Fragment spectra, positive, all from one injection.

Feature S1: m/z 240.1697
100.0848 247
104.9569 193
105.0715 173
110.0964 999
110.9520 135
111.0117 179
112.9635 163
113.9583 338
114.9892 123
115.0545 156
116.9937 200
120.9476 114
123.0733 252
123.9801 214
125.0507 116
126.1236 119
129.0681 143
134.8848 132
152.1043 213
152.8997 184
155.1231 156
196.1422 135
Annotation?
By mass alone: 110.0964 C7H12N+. No confident formula. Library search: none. It comes off at 7 s.

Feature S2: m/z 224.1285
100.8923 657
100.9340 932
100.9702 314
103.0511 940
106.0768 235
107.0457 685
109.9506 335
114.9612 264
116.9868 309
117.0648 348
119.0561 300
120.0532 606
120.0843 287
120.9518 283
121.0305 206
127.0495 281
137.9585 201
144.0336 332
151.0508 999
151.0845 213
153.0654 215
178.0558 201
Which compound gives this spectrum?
Tentative composition C12H18NO3+. Some main peaks are unassigned, so the spectrum may be mixed. It comes off at 8 s.

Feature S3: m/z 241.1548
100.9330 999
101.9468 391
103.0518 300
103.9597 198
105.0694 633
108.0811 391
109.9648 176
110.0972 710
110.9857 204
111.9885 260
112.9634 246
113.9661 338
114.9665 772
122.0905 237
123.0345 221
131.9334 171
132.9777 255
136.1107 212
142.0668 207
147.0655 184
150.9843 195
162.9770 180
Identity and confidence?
Tentative composition C12H21N2O3+. This scan alone may not settle the call. Some main peaks are unassigned, so the spectrum may be mixed. It comes off at 25 s.

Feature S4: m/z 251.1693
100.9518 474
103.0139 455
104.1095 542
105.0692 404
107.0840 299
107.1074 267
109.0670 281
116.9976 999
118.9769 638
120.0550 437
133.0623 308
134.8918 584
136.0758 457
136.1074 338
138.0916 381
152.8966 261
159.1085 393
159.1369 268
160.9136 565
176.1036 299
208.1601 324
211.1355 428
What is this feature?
No confident formula. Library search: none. It comes off at 65 s.

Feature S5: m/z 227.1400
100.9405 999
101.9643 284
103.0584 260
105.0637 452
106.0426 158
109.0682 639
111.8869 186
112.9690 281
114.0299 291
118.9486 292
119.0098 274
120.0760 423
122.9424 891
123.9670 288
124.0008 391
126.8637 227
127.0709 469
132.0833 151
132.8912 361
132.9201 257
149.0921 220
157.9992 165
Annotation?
Precursor loses C6H6 to 149.0921. By mass alone: 149.0921 C5H13N2O3+. No confident formula. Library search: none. It comes off at 70 s.

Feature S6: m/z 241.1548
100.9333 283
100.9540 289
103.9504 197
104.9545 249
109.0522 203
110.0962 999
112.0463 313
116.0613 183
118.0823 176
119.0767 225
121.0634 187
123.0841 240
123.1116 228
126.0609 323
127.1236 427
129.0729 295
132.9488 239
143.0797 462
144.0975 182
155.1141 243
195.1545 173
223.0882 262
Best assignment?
Tentative composition C12H21N2O3+. Some main peaks are unassigned, so the spectrum may be mixed. It comes off at 157 s.

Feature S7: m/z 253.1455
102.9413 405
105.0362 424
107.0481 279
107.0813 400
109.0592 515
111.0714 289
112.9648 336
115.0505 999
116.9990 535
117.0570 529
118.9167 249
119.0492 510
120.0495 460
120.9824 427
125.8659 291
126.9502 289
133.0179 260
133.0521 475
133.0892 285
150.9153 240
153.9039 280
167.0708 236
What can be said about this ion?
No confident formula. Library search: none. It comes off at 190 s.

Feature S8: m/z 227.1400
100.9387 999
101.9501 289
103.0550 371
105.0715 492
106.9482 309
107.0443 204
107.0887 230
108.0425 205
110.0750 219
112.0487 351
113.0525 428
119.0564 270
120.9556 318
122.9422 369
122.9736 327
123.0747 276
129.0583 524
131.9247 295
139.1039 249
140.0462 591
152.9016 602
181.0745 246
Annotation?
Tentative composition C11H19N2O3+. The call may need more than this one scan. Some main peaks are unassigned, so the spectrum may be mixed. It comes off at 229 s.

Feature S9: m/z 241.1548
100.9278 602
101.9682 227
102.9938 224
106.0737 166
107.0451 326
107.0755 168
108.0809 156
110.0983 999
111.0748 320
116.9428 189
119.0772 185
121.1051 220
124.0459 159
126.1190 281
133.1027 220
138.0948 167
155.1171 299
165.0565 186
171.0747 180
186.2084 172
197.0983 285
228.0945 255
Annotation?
Tentative composition C12H21N2O3+. Some main peaks are unassigned, so the spectrum may be mixed. It comes off at 233 s.

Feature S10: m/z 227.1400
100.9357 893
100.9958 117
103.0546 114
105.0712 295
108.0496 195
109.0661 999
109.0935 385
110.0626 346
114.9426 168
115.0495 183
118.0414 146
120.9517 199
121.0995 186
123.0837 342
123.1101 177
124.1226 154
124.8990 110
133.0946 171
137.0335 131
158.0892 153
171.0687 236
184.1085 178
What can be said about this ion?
By mass alone: 115.0495 C4H7N2O2+, 103.0546 C8H7+. No confident formula. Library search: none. It comes off at 261 s.

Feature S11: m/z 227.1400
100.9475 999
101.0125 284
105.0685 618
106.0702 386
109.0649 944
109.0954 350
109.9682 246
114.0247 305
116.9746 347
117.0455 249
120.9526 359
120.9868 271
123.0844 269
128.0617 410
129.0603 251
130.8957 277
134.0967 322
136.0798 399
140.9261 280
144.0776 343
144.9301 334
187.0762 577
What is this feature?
By mass alone: 134.0967 C9H12N+. No confident formula. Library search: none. It comes off at 280 s.

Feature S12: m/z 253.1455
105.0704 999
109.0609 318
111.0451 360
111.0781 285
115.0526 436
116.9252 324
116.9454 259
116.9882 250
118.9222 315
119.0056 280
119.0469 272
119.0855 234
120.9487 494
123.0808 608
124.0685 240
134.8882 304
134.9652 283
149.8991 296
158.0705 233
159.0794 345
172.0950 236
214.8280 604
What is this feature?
By mass alone: 119.0855 C9H11+, 111.0451 C6H7O2+, 105.0704 C8H9+. No confident formula. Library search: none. It comes off at 285 s.

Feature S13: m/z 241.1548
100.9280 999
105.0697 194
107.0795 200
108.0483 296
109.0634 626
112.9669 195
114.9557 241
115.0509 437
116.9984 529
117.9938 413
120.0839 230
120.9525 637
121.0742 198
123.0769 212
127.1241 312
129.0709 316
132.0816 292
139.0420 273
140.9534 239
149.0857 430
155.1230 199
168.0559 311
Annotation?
Tentative composition C12H21N2O3+. This scan alone may not settle the call. Some main peaks are unassigned, so the spectrum may be mixed. It comes off at 296 s.

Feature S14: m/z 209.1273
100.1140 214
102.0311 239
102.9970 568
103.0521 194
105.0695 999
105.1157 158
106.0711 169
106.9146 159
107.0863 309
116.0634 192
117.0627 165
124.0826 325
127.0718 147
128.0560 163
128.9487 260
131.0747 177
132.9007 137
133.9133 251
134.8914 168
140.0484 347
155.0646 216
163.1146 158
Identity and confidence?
Possibly a dimer of the ion at 105.0695. By mass alone: 105.0695 C8H9+. No confident formula. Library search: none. It comes off at 300 s.

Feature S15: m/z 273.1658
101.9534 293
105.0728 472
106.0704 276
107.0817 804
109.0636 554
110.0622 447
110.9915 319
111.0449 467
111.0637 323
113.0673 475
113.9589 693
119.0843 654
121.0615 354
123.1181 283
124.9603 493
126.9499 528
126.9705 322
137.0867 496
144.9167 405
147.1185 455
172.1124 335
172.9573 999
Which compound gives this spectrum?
By mass alone: 111.0449 C6H7O2+. No confident formula. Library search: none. It comes off at 330 s.

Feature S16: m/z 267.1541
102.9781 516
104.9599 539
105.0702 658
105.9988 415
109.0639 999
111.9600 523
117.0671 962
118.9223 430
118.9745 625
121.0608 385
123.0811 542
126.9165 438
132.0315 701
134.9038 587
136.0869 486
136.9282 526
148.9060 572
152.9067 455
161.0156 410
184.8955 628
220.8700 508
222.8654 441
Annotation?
By mass alone: 105.0702 C8H9+. No confident formula. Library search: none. It comes off at 331 s.

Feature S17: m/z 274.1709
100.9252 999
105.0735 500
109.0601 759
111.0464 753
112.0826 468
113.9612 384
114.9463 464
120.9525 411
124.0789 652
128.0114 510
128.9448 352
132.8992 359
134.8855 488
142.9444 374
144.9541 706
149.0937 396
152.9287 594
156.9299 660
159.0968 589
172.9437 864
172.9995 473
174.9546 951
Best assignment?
No confident formula. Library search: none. It comes off at 334 s.

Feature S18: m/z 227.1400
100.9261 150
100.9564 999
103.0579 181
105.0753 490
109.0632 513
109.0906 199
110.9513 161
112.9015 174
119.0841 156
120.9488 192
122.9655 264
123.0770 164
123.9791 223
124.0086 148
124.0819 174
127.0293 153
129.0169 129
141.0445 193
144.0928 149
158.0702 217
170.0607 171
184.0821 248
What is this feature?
No confident formula. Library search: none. It comes off at 345 s.

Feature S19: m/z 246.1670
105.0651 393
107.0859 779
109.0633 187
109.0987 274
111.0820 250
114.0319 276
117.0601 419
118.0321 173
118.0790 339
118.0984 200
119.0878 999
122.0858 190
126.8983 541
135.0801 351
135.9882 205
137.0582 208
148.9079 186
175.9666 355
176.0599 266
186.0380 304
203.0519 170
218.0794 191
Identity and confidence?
No confident formula. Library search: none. It comes off at 361 s.

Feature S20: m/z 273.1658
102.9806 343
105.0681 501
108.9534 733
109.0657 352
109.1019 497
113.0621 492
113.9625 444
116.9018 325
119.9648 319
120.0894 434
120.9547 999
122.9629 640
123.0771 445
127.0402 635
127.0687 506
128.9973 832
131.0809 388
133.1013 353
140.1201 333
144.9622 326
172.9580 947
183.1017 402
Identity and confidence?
By mass alone: 133.1013 C10H13+, 109.1019 C8H13+, 109.0657 C7H9O+. No confident formula. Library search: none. It comes off at 364 s.

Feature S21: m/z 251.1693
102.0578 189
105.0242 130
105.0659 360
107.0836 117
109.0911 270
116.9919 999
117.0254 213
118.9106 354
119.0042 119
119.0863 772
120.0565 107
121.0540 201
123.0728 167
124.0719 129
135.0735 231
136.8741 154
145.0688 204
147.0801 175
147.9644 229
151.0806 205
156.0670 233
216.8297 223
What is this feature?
No confident formula. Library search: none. It comes off at 370 s.

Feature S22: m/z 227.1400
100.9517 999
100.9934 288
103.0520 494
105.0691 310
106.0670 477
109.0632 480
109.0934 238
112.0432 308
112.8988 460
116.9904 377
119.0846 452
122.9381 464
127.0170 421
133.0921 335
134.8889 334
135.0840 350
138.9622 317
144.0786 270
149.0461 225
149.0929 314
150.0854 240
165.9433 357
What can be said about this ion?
Precursor loses C6H6 to 149.0929. No confident formula. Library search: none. It comes off at 375 s.

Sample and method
Listed for the study as a whole: rat, mouse
Mass spectrometer: 6530 QTOF/MS
Preparation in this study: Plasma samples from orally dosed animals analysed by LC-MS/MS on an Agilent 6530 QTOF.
Material: plasma
Time: 2 h
Dataset: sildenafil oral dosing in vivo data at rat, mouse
